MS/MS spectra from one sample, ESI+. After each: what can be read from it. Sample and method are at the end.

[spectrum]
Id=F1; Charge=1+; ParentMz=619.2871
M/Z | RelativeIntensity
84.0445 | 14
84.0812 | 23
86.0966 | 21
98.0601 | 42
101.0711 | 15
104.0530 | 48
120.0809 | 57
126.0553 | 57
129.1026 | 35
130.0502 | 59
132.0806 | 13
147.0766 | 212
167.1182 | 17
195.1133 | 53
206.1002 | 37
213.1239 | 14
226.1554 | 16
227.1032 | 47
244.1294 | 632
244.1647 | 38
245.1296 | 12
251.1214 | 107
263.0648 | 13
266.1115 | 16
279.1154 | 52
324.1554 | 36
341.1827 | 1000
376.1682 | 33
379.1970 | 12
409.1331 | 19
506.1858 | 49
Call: Fragments with one fitting formula: 147.0766 C5H11N2O3+, 130.0502 C5H8NO3+, 126.0553 C6H8NO2+, 120.0809 C8H10N+. No formula scored well. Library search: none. Observed at 117 s.

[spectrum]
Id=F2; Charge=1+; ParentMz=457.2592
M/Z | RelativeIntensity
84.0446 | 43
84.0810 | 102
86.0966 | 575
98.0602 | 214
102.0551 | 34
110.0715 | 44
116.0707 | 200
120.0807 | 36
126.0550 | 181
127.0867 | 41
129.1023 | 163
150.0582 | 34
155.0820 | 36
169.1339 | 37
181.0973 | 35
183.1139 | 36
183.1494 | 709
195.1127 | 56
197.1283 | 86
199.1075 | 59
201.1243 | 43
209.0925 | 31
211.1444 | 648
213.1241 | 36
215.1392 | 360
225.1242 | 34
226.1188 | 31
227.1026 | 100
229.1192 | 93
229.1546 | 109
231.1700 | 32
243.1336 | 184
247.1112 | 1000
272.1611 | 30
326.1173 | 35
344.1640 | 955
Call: Fragments with one fitting formula: 116.0707 C5H10NO2+, 98.0602 C5H8NO+, 86.0966 C5H12N+, 84.0810 C5H10N+. No formula scored well. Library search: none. Observed at 125 s.

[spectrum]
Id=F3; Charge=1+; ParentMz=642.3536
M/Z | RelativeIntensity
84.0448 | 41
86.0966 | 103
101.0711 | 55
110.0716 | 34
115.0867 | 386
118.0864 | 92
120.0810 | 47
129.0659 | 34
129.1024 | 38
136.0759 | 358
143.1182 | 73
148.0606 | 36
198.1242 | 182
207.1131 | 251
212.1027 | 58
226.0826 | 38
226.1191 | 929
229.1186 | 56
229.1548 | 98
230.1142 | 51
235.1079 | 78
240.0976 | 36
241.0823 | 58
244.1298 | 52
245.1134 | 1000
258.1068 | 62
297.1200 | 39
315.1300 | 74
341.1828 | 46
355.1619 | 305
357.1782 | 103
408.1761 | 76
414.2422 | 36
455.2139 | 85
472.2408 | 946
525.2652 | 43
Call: Fragments with one fitting formula: 143.1182 C7H15N2O+, 136.0759 C8H10NO+, 118.0864 C5H12NO2+, 115.0867 C5H11N2O+, 101.0711 C4H9N2O+, 86.0966 C5H12N+. No formula scored well. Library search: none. Observed at 132 s.

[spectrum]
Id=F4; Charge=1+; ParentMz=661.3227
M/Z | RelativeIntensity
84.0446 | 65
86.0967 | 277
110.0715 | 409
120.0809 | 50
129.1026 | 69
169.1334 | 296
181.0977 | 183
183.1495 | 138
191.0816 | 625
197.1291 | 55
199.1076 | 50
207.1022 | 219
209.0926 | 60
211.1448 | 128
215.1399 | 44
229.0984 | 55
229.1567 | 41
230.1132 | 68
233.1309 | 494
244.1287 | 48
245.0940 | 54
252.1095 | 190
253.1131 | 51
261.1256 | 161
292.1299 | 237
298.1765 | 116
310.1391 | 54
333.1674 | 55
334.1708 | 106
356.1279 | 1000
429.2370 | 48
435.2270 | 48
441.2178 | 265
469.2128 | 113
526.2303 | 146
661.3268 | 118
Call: Fragments with one fitting formula: 129.1026 C6H13N2O+, 110.0715 C5H8N3+, 86.0967 C5H12N+, 84.0446 C4H6NO+. No formula scored well. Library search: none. Observed at 133 s.

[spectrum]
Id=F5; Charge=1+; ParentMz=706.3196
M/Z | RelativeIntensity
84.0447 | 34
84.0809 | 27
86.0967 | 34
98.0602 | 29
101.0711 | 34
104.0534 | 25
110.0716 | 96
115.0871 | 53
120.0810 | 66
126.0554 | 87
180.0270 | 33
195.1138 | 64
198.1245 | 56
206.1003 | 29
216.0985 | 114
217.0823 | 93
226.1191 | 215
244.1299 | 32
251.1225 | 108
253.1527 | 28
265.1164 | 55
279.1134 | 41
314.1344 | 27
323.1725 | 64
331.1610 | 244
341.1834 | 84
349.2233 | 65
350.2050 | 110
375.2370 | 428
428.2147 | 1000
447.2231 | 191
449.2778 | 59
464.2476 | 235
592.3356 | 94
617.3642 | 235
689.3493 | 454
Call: Fragments with one fitting formula: 126.0554 C6H8NO2+, 120.0810 C8H10N+, 115.0871 C5H11N2O+, 110.0716 C5H8N3+. No formula scored well. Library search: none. Observed at 137 s.

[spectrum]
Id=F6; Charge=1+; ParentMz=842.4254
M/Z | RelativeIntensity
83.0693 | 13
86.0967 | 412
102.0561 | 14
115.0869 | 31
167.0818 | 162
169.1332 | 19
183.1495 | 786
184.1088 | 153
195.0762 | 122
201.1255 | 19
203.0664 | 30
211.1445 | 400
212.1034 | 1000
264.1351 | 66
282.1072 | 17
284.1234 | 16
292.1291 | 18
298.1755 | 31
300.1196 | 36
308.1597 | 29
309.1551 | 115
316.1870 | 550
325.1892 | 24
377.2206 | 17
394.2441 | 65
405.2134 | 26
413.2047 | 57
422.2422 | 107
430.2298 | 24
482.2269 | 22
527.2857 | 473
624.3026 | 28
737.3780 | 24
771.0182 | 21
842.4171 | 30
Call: Tentative composition C36H60N9O14+. Observed at 138 s.
Assigned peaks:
86.0967 C5H12N+
167.0818 C8H11N2O2+
183.1495 C10H19N2O+
184.1088 C8H14N3O2+
195.0762 C9H11N2O3+
211.1445 C11H19N2O2+
212.1034 C9H14N3O3+
264.1351 C13H18N3O3+
316.1870 C14H26N3O5+
842.4171 C36H60N9O14+ precursor

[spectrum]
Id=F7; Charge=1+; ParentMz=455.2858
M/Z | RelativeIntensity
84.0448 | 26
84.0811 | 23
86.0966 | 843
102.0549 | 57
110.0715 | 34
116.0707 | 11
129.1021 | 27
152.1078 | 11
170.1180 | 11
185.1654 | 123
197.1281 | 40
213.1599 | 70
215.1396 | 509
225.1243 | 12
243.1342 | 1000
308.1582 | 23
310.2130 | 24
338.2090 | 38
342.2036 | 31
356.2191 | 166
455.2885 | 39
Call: Ion C22H39N4O6+, likely [M+H]+ of C22H38N4O6; structure open. Class: Carboxylic acids and derivatives. Observed at 140 s.
Chance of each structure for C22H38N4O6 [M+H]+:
CCC(C)C1NC(=O)C(CCC(=O)O)NC(=O)C(C(C)CC)NC(=O)C(C(C)C)NC1=O (in silico): 5%
CCC(C)C1NC(=O)C(CCC(=O)O)NC(=O)C(C(C)C)NC(=O)C(C(C)CC)NC1=O (in silico): 3%
CCC(C)C1NC(=O)C(CCC(=O)O)NC(=O)C(CC(C)C)NC(=O)C(C(C)C)NC1=O (in silico): 3%
something else: 89%
Assigned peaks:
86.0966 C5H12N+
102.0549 C4H8NO2+
185.1654 C10H21N2O+
197.1281 C10H17N2O2+
213.1599 C11H21N2O2+
215.1396 C10H19N2O3+
243.1342 C11H19N2O4+
356.2191 C17H30N3O5+ (C5H9NO lost)
455.2885 C22H39N4O6+ precursor

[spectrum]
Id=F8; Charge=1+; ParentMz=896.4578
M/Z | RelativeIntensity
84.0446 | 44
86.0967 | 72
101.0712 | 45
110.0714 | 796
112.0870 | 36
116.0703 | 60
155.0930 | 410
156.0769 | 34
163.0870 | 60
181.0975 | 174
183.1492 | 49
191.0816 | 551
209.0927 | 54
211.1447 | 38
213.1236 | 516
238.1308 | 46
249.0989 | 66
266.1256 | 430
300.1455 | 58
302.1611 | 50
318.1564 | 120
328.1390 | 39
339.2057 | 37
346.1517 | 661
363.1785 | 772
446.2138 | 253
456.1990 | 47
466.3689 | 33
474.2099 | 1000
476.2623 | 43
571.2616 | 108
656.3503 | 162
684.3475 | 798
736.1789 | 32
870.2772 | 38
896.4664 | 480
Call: Tentative composition C42H62N11O11+. Observed at 142 s.
Assigned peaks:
84.0446 C4H6NO+
86.0967 C5H12N+
101.0712 C4H9N2O+
110.0714 C5H8N3+
116.0703 C5H10NO2+
155.0930 C6H11N4O+
163.0870 C9H11N2O+
181.0975 C9H13N2O2+
183.1492 C10H19N2O+
191.0816 C10H11N2O2+
209.0927 C10H13N2O3+
213.1236 C10H17N2O3+
238.1308 C10H16N5O2+
249.0989 C11H13N4O3+
266.1256 C11H16N5O3+
896.4664 C42H62N11O11+ precursor

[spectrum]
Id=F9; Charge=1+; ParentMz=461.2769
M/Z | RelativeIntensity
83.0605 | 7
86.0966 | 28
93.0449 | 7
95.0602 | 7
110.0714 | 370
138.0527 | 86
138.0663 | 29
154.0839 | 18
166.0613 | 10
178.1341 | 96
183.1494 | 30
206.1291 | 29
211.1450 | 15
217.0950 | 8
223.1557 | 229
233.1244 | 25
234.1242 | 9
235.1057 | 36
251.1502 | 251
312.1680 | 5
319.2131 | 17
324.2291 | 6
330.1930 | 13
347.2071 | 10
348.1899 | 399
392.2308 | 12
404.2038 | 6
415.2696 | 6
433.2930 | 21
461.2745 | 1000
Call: Fragments with one fitting formula: 138.0663 C6H8N3O+, 110.0714 C5H8N3+, 86.0966 C5H12N+. No formula scored well. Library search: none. Observed at 144 s.

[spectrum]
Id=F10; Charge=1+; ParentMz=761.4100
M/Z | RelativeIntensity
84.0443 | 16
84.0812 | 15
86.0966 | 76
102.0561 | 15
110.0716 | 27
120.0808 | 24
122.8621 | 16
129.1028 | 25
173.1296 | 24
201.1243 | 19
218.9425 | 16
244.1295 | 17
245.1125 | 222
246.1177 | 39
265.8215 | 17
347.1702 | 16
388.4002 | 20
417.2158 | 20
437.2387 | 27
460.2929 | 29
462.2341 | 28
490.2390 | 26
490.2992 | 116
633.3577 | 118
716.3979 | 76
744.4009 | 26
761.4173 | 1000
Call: Fragments with one fitting formula: 129.1028 C6H13N2O+, 120.0808 C8H10N+, 86.0966 C5H12N+, 84.0812 C5H10N+, 84.0443 C4H6NO+. No formula scored well. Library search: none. Observed at 145 s.

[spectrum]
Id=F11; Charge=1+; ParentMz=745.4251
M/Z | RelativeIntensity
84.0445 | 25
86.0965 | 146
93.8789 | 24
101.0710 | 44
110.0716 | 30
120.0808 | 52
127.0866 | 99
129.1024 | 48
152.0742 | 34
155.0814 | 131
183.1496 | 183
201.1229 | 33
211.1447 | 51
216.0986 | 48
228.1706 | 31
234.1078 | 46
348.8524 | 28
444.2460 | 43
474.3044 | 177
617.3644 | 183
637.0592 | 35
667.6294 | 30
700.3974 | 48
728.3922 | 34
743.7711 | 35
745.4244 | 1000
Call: Ion C34H58N8NaO9+, likely [M+Na]+ of C34H58N8O9; structure open. Another ion of the same compound would help confirm this. Observed at 145 s.
Assigned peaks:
84.0445 C4H6NO+
86.0965 C5H12N+
101.0710 C4H9N2O+
110.0716 C5H8N3+
120.0808 C8H10N+
127.0866 C6H11N2O+
129.1024 C6H13N2O+
155.0814 C7H11N2O2+
183.1496 C10H19N2O+
201.1229 C9H17N2O3+
211.1447 C11H19N2O2+
228.1706 C11H22N3O2+
745.4244 C34H58N8NaO9+ precursor

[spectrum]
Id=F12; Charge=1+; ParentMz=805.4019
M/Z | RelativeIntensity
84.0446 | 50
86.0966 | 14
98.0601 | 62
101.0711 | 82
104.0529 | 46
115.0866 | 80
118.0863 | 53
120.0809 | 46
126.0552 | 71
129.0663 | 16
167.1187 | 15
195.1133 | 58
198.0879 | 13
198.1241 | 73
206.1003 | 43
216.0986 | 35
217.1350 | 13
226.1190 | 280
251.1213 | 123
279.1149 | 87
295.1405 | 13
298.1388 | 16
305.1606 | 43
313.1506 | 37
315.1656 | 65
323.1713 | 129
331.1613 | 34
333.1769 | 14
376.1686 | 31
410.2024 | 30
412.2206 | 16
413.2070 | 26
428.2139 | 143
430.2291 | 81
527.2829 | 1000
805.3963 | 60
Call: Fragments with one fitting formula: 126.0552 C6H8NO2+, 118.0863 C5H12NO2+, 115.0866 C5H11N2O+, 101.0711 C4H9N2O+, 98.0601 C5H8NO+. No formula scored well. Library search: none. Observed at 147 s.

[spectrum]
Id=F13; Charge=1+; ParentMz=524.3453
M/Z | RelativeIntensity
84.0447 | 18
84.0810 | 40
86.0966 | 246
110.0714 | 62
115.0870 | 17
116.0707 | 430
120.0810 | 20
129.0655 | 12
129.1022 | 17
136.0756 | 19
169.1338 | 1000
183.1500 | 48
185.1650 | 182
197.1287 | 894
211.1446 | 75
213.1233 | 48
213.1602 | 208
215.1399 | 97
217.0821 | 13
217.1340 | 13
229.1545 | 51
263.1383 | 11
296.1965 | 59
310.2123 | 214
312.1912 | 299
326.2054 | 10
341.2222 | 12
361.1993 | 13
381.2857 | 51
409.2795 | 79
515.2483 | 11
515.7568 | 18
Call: Tentatively CC(C)CC(NC(=O)C(N)C(C)C)C(=O)N1CCCC1C(=O)NC(C(=O)N1CCCC1C(=O)O)C(C)C or a related isomer (C26H45N5O6, [M+H]+). Class: Polypeptides. Observed at 149 s.
Chance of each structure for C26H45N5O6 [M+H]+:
CC(C)CC(NC(=O)C(N)C(C)C)C(=O)N1CCCC1C(=O)NC(C(=O)N1CCCC1C(=O)O)C(C)C: 58%
CCC(C)C(NC(=O)C(N)C(C)C)C(=O)N1CCCC1C(=O)NC(C(=O)N1CCCC1C(=O)O)C(C)C (in silico): 3%
something else: 39%
Assigned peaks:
86.0966 C5H12N+
110.0714 C5H8N3+
116.0707 C5H10NO2+
169.1338 C9H17N2O+
183.1500 C10H19N2O+
185.1650 C10H21N2O+
197.1287 C10H17N2O2+
211.1446 C11H19N2O2+
213.1233 C10H17N2O3+
213.1602 C11H21N2O2+
215.1399 C10H19N2O3+
229.1545 C11H21N2O3+
296.1965 C15H26N3O3+
310.2123 C16H28N3O3+
312.1912 C15H26N3O4+
381.2857 C20H37N4O3+

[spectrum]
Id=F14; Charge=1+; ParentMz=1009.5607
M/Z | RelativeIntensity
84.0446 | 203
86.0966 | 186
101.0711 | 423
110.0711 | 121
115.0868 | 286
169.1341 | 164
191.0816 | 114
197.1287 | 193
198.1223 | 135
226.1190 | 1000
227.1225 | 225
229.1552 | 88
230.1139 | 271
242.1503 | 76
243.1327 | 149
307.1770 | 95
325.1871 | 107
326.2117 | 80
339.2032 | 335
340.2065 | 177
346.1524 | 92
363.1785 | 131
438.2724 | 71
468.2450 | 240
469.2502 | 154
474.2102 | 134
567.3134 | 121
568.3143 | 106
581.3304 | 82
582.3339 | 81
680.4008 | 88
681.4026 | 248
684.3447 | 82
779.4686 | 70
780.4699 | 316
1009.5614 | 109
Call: Fragments with one fitting formula: 169.1341 C9H17N2O+, 115.0868 C5H11N2O+, 110.0711 C5H8N3+, 101.0711 C4H9N2O+, 86.0966 C5H12N+, 84.0446 C4H6NO+. No formula scored well. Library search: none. Observed at 158 s.

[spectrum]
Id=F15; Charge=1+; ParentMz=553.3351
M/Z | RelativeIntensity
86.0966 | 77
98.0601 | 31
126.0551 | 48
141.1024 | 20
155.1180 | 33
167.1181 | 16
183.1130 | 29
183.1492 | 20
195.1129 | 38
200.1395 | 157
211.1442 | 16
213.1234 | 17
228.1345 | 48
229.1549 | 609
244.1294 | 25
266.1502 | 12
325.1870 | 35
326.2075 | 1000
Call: Tentatively CCC(C)C(NC(=O)C(N)CC(N)=O)C(=O)N1CCCC1C(=O)N1CCCC1C(=O)NC(CC(C)C)C(=O)O or a related isomer (C26H44N6O7, [M+H]+). Class: Polypeptides. Observed at 158 s.
Chance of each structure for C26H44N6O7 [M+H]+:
CCC(C)C(NC(=O)C(N)CC(N)=O)C(=O)N1CCCC1C(=O)N1CCCC1C(=O)NC(CC(C)C)C(=O)O: 30%
CCC(C)C(NC(=O)C1CCCN1C(=O)C1CCCN1C(=O)C(NC(=O)C(N)CC(N)=O)C(C)CC)C(=O)O (in silico): 10%
something else: 60%
Assigned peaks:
86.0966 C5H12N+
126.0551 C6H8NO2+
200.1395 C9H18N3O2+
228.1345 C10H18N3O3+
229.1549 C11H21N2O3+
326.2075 C16H28N3O4+

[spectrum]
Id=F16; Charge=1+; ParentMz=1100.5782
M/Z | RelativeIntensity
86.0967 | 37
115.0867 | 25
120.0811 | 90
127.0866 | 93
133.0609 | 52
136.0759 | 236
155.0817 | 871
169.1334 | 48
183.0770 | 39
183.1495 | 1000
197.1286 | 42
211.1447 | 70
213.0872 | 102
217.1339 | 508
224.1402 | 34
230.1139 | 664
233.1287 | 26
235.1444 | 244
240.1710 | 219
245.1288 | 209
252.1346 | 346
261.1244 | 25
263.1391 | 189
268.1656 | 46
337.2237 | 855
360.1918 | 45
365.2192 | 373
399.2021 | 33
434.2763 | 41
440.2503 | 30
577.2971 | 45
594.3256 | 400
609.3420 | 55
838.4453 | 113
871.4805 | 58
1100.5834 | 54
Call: Tentatively CCC(C)C(NC(=O)C1CCCN1C(=O)CNC(=O)C1CCCN1C(=O)C(Cc1ccccc1)NC(=O)C1CCCN1C(=O)C(Cc1ccc(O)cc1)NC(=O)C(N)C(C)C)C(=O)N1CCCC1C(=O)NC(CC(N)=O)C(=O)O or a related isomer (C55H77N11O13, [M+H]+). Class: Carboxylic acids and derivatives. Observed at 175 s.
Chance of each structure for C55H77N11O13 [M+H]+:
CCC(C)C(NC(=O)C1CCCN1C(=O)CNC(=O)C1CCCN1C(=O)C(Cc1ccccc1)NC(=O)C1CCCN1C(=O)C(Cc1ccc(O)cc1)NC(=O)C(N)C(C)C)C(=O)N1CCCC1C(=O)NC(CC(N)=O)C(=O)O: 20%
something else: 80%
Assigned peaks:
120.0811 C8H10N+
127.0866 C6H11N2O+
133.0609 C4H9N2O3+
136.0759 C8H10NO+
155.0817 C7H11N2O2+
169.1334 C9H17N2O+
183.1495 C10H19N2O+
197.1286 C10H17N2O2+
211.1447 C11H19N2O2+
213.0872 C9H13N2O4+
217.1339 C13H17N2O+
230.1139 C9H16N3O4+
235.1444 C13H19N2O2+
240.1710 C12H22N3O2+
245.1288 C14H17N2O2+
252.1346 C12H18N3O3+
263.1391 C14H19N2O3+
268.1656 C13H22N3O3+
360.1918 C19H26N3O4+
1100.5834 C55H78N11O13+ precursor

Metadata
Source: Bacillus subtilis
Mass spectrometer: Q Exactive
Preparation in this study: Extracts of B. subtilis analysed by LC-MS/MS on a Q Exactive; features processed with MZmine2 and Ion Identity Networking.
Run details: genotype: surfactin (srf) cluster knockout
Data set: IIN - Bacillus subtilis delta-SRF
Keywords: Metabolomics, Surfactine, Bacillus subtilis, Ion Identity Networking
Repository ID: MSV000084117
